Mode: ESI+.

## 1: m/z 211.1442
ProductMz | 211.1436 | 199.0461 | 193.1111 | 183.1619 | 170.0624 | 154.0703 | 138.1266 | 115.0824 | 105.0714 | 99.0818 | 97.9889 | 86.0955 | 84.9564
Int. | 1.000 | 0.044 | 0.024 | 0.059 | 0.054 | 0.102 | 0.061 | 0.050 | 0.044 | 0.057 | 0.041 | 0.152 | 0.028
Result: C11H19N2O2+; most likely C11H18N2O2 as [M+H]+. No structure assigned. Retention time: 2.9 min.

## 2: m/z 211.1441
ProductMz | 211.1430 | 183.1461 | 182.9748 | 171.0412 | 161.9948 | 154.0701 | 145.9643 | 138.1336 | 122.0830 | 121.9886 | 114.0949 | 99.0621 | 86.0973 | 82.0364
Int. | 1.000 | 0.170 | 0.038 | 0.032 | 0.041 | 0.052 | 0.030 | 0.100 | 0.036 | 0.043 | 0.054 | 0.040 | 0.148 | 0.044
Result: C11H19N2O2+; most likely C11H18N2O2 as [M+H]+. No structure assigned. Retention time: 3.0 min.

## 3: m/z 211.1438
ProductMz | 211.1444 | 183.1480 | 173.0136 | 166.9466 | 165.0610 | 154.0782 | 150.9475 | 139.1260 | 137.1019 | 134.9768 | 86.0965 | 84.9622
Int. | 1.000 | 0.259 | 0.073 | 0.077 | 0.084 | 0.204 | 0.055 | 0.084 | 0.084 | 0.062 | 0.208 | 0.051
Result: C11H19N2O2+; most likely C11H18N2O2 as [M+H]+. No structure assigned. Retention time: 2.8 min.

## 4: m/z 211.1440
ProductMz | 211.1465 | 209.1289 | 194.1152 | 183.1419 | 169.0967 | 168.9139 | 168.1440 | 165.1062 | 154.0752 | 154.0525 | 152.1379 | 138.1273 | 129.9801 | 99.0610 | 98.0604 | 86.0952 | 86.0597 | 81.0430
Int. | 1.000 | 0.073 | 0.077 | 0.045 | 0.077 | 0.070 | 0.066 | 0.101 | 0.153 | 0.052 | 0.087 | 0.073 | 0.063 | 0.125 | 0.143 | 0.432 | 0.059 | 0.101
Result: Mass differences fit C3H6 to 169.0967. Low-mass fragments fit 138.1273 C9H16N+, 98.0604 C5H8NO+, 86.0952 C5H12N+, 86.0597 C4H8NO+. Retention time: 2.9 min.

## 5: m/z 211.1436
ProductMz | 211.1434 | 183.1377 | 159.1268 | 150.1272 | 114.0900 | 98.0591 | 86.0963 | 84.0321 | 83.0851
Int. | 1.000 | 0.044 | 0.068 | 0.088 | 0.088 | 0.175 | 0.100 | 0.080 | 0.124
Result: [M+H]+ of C11H18N2O2; a weak lead is Cyclo(proline-leucine), CC(C)CC1NC(=O)C2CCCN2C1=O or something close to it. (p = 0.69). Retention time: 2.9 min.
Candidates for C11H18N2O2 [M+H]+, with the chance of each: Cyclo(proline-leucine), CC(C)CC1NC(=O)C2CCCN2C1=O (0.69); none of these (0.31)
Peaks: 83.0851 C6H11+; 86.0963 C5H12N+; 98.0591 C5H8NO+; 114.0900 C6H12NO+; 150.1272 C10H16N+; 211.1434 precursor

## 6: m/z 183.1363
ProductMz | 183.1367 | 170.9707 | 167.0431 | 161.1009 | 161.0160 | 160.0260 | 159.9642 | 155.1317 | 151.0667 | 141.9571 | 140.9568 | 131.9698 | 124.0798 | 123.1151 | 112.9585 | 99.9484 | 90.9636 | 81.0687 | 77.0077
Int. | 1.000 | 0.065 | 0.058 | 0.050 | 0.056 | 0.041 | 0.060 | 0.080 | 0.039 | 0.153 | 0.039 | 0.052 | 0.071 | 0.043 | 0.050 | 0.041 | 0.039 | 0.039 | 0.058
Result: Ion formula C11H19O2+; adduct and structure open. Possibly formed in the source. Retention time: 2.9 min.

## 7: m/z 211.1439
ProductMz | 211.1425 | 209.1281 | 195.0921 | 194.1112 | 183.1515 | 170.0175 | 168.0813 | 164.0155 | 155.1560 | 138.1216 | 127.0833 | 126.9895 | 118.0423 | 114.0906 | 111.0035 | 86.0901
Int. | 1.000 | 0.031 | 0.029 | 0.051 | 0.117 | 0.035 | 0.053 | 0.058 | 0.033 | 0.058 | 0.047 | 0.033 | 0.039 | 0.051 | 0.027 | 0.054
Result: Tentative composition C11H19N2O2+. Retention time: 2.9 min.

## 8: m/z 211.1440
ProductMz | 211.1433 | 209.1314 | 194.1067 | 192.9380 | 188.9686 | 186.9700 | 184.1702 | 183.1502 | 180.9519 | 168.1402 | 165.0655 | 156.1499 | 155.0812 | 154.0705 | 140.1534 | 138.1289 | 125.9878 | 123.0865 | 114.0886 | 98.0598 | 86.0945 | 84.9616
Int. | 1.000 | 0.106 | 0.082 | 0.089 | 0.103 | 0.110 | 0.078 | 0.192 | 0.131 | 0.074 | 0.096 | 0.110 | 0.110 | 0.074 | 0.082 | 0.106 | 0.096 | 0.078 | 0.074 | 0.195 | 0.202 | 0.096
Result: Ion formula C11H19N2O2+; adduct and structure open. Retention time: 2.8 min.

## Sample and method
Study organism: Homo sapiens
Mass spectrometer: maXis
Preparation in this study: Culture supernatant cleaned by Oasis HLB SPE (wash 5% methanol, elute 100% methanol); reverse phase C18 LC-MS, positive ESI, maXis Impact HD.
Material: culture supernatant
Medium: brain heart infusion broth
Setting: aerobic
Strain: Staphylococcus epidermidis NIHLM003
Extract: SPE, 100% methanol elution
Method: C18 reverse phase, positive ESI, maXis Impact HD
Dataset: HMP cultures full set
Tags: bacteria, cultures, gut
